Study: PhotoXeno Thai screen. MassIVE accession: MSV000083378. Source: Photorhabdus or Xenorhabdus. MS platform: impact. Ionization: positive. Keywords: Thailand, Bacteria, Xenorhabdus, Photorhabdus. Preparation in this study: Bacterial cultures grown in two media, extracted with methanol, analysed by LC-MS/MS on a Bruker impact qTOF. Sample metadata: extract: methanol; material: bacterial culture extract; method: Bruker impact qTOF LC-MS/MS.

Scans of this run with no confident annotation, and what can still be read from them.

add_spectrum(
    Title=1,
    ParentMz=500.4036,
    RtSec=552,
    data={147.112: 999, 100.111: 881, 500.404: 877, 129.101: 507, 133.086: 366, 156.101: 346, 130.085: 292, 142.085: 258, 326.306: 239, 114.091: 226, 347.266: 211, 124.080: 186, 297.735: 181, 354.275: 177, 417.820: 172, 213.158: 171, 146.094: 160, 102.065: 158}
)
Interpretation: C27H54N3O5+; most likely C27H53N3O5 as [M+H]+. No structure assigned. Class: Polypeptides. This scan alone may not settle the call. (p = 0.93).
Annotated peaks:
100.111 = C6H14N+
102.065 = C3H8N3O+
114.091 = C6H12NO+
129.101 = C6H13N2O+
130.085 = C6H12NO2+
142.085 = C7H12NO2+
146.094 = C10H12N+
147.112 = C6H15N2O2+
156.101 = C8H14NO2+
213.158 = C11H21N2O2+
326.306 = C20H40NO2+
500.404 = C27H54N3O5+ (precursor)

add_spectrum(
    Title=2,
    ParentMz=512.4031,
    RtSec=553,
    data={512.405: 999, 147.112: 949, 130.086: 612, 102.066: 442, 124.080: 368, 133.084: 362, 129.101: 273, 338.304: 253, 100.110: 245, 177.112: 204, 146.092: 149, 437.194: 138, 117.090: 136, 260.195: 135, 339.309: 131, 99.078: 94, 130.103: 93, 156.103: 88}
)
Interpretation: C28H54N3O5+; most likely C28H53N3O5 as [M+H]+. No structure assigned. This scan alone may not settle the call. (p = 0.75).
Annotated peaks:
100.110 = C6H14N+
102.066 = C3H8N3O+
117.090 = C6H13O2+
129.101 = C6H13N2O+
130.086 = C6H12NO2+
146.092 = C5H12N3O2+
147.112 = C6H15N2O2+
156.103 = C8H14NO2+
260.195 = C12H26N3O3+
338.304 = C21H40NO2+
512.405 = C28H54N3O5+ (precursor)

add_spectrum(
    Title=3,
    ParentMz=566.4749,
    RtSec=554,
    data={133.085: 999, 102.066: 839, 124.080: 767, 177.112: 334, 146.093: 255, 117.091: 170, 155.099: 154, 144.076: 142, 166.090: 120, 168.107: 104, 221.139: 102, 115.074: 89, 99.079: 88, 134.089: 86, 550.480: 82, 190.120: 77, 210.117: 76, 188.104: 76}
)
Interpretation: Best ion formula, uncertain: C34H64NO5+. This scan alone may not settle the call. (p = 0.70).
Annotated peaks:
99.079 = C6H11O+
115.074 = C6H11O2+
117.091 = C6H13O2+
190.120 = C12H16NO+

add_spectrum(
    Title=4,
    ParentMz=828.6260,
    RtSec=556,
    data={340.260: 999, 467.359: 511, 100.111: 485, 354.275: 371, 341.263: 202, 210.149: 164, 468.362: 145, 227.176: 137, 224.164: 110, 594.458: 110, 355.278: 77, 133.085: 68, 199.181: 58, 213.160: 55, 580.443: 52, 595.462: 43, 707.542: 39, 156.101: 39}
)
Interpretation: Best ion formula, uncertain: C46H82N7O6+. (p = 0.51).
Annotated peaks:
100.111 = C6H14N+
199.181 = C11H23N2O+
210.149 = C12H20NO2+
213.160 = C11H21N2O2+
224.164 = C13H22NO2+

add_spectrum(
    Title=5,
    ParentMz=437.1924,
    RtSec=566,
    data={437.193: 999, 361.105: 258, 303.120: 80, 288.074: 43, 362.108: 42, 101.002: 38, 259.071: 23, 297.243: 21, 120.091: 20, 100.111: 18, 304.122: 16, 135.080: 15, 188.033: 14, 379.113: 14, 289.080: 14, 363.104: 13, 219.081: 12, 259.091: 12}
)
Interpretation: Composition C24H30NaO6+; not identified further. This scan alone may not settle the call.

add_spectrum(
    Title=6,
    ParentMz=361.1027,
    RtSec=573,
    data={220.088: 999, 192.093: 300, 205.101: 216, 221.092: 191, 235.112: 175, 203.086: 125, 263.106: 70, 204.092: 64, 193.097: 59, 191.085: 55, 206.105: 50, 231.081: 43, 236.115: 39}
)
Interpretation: C20H18NaO5+; most likely C20H18O5 as [M+Na]+. No structure assigned. Another ion of the same compound would help confirm this. (p = 0.87).
Annotated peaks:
191.085 = C15H11+
205.101 = C16H13+
231.081 = C17H11O+
235.112 = C17H15O+
263.106 = C18H15O2+ loss of C2H3NaO3

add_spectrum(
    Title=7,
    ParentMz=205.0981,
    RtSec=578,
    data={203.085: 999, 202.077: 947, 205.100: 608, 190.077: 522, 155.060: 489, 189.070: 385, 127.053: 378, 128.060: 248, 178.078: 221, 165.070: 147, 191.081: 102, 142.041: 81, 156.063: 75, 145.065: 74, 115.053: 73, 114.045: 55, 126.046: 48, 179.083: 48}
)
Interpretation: Best ion formula, uncertain: C16H13+.

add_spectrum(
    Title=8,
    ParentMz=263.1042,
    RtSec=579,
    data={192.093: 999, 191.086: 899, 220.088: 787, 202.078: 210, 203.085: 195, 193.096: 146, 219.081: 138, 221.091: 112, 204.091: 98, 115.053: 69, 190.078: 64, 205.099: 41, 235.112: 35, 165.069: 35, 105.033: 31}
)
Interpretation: Best ion formula, uncertain: C18H15O2+. Another ion of the same compound would help confirm this. (p = 0.63).
Annotated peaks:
115.053 = C9H7+
191.086 = C15H11+ loss of C3H4O2
203.085 = C16H11+ loss of C2H4O2
205.099 = C16H13+ loss of C2H2O2
219.081 = C16H11O+ loss of C2H4O

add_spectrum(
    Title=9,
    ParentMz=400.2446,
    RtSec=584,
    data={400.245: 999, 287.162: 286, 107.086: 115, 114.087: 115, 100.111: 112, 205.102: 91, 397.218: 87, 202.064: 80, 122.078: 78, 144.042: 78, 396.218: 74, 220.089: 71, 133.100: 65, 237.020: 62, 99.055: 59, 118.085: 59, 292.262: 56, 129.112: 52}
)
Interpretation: C22H35NNaO4+; most likely C22H35NO4 as [M+Na]+. No structure assigned. Class: Carboxylic acids and derivatives. Another ion of the same compound would help confirm this. (p = 0.90).
Annotated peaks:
100.111 = C6H14N+
107.086 = C8H11+
118.085 = C5H12NO2+
133.100 = C10H13+
144.042 = C7H7NNaO+
205.102 = C16H13+
400.245 = C22H35NNaO4+ (precursor)

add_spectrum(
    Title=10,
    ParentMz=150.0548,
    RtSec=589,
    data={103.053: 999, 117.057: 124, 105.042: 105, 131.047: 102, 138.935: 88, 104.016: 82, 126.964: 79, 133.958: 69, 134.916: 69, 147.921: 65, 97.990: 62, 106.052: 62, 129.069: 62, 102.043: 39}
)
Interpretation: Best ion formula, uncertain: C8H8NO2+.

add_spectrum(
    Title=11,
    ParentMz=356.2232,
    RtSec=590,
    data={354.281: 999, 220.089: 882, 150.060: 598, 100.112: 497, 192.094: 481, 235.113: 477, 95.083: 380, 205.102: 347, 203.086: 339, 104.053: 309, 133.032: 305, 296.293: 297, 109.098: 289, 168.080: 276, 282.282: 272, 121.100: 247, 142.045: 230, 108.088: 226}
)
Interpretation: Small ions: 100.112 C6H14N+.

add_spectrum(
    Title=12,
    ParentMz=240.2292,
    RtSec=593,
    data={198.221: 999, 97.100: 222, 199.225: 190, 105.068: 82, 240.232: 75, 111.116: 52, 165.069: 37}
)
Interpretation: C15H30NO+; most likely C15H29NO as [M+H]+. No structure assigned. (p = 0.73).
Annotated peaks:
97.100 = C7H13+
105.068 = C8H9+
111.116 = C8H15+
198.221 = C13H28N+ loss of C2H2O
240.232 = C15H30NO+ (precursor)

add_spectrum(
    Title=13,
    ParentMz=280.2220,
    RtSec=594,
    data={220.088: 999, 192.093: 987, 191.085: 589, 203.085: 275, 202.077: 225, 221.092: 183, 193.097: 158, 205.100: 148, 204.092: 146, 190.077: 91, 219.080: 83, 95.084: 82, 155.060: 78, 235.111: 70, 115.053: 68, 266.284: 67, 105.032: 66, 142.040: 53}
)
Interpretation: Best ion formula, uncertain: C15H31NNaO2+. Another ion of the same compound would help confirm this. Some main peaks are unassigned, so the spectrum may be mixed.

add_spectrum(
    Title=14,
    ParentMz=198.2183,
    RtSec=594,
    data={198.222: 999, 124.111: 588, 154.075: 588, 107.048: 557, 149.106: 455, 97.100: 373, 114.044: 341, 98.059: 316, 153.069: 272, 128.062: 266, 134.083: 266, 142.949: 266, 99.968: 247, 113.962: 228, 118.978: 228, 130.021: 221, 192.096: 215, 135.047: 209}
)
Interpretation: Best ion formula, uncertain: C13H28N+. May be an in-source fragment. Some main peaks are unassigned, so the spectrum may be mixed.

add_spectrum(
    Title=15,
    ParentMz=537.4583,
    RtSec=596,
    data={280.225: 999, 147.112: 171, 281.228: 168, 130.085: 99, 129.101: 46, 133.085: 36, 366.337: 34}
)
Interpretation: Tentative formulas, best first: C32H61N2O4+ (score 0.59, explains 94%). Under C32H61N2O4+: fragments: 280.225 C17H30NO2+, 147.112 C6H15N2O2+, 130.085 C6H12NO2+, 129.101 C6H13N2O+.

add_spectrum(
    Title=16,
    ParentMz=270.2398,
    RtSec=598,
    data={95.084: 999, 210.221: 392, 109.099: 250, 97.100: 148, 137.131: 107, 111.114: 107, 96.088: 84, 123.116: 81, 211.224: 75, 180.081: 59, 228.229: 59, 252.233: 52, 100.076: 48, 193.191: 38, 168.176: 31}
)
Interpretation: Best ion formula, uncertain: C16H32NO2+. This scan alone may not settle the call. (p = 0.81).
Annotated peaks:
95.084 = C7H11+
97.100 = C7H13+
100.076 = C5H10NO+
109.099 = C8H13+
111.114 = C8H15+
123.116 = C9H15+
137.131 = C10H17+
210.221 = C14H28N+ loss of C2H4O2
228.229 = C14H30NO+ loss of C2H2O
252.233 = C16H30NO+ loss of H2O

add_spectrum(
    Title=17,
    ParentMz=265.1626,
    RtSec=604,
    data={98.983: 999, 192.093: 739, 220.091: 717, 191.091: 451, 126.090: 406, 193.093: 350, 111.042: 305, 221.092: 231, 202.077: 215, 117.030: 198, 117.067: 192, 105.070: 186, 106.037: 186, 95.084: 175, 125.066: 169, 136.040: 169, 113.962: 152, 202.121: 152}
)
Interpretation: Unknown.

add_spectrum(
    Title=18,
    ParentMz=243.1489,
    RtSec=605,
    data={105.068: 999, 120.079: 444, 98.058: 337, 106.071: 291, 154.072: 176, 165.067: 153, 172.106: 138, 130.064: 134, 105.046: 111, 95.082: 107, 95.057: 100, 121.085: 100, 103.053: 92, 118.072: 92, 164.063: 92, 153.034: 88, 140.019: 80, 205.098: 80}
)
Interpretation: Tentative formulas, best first: C15H19N2O+ (score 0.38, explains 46%).

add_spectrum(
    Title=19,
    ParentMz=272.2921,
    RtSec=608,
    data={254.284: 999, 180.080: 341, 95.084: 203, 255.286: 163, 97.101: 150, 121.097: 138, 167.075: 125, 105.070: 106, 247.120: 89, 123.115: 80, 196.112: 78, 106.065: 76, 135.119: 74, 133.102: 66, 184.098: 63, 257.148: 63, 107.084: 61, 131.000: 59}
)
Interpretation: Best ion formula, uncertain: C17H38NO+. (p = 0.59).
Annotated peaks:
95.084 = C7H11+
97.101 = C7H13+
123.115 = C9H15+
254.284 = C17H36N+ loss of H2O

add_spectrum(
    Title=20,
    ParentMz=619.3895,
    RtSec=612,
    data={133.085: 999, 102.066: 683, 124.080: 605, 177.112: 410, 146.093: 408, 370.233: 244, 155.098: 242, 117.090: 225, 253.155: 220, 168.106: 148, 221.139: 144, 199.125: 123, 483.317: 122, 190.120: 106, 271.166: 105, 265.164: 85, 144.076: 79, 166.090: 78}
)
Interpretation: Best ion formula, uncertain: C28H59O14+. (p = 0.56).
Annotated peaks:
117.090 = C6H13O2+
133.085 = C6H13O3+
177.112 = C8H17O4+
221.139 = C10H21O5+
253.155 = C18H21O+
265.164 = C12H25O6+
271.166 = C18H23O2+
483.317 = C23H47O10+

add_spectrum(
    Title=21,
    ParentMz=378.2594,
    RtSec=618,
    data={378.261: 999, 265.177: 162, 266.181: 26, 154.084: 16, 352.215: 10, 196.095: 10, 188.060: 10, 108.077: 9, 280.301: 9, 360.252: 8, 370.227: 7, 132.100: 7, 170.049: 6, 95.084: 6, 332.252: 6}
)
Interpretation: C20H37NNaO4+; most likely C20H37NO4 as [M+Na]+. No structure assigned. Class: Carboxylic acids and derivatives. Another ion of the same compound would help confirm this. (p = 0.90).
Annotated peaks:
108.077 = C5H11NNa+
132.100 = C6H14NO2+
360.252 = C20H35NNaO3+ loss of H2O
378.261 = C20H37NNaO4+ (precursor)

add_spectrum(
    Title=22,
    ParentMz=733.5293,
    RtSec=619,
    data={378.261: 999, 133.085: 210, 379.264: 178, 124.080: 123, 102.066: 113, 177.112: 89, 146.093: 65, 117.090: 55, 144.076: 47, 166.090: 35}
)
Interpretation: C40H74N2NaO8+; most likely C20H37NO4 as [2M+Na]+. No structure assigned. Class: Carboxylic acids and derivatives. Another ion of the same compound would help confirm this. (p = 0.89).
Annotated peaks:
117.090 = C6H13O2+
144.076 = C8H11NNa+
146.093 = C8H13NNa+

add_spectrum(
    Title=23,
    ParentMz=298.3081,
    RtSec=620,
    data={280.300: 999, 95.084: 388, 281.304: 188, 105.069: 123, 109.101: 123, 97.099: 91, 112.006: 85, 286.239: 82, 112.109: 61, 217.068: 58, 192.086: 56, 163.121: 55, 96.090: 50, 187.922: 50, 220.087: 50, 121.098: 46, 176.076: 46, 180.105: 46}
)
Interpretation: C19H40NO+; most likely C19H39NO as [M+H]+. No structure assigned. (p = 0.83).
Annotated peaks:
95.084 = C7H11+
109.101 = C8H13+
280.300 = C19H38N+ loss of H2O

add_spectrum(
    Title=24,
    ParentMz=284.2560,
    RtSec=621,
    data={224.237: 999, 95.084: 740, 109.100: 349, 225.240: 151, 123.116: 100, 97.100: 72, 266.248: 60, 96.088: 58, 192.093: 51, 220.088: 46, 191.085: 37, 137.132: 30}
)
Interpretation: Composition C17H34NO2+; not identified further. This scan alone may not settle the call. (p = 0.91).
Annotated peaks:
95.084 = C7H11+
97.100 = C7H13+
109.100 = C8H13+
123.116 = C9H15+
224.237 = C15H30N+ loss of C2H4O2
266.248 = C17H32NO+ loss of H2O

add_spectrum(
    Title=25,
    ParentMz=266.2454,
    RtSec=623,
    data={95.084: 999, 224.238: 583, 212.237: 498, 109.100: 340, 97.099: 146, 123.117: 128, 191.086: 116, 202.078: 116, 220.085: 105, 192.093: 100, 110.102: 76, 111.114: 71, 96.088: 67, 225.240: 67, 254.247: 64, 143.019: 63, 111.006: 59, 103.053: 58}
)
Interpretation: Composition C17H32NO+; not identified further. This scan alone may not settle the call. (p = 0.96).
Annotated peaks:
95.084 = C7H11+
97.099 = C7H13+
103.053 = C8H7+
109.100 = C8H13+
111.114 = C8H15+
123.117 = C9H15+
212.237 = C14H30N+ loss of C3H2O
224.238 = C15H30N+ loss of C2H2O
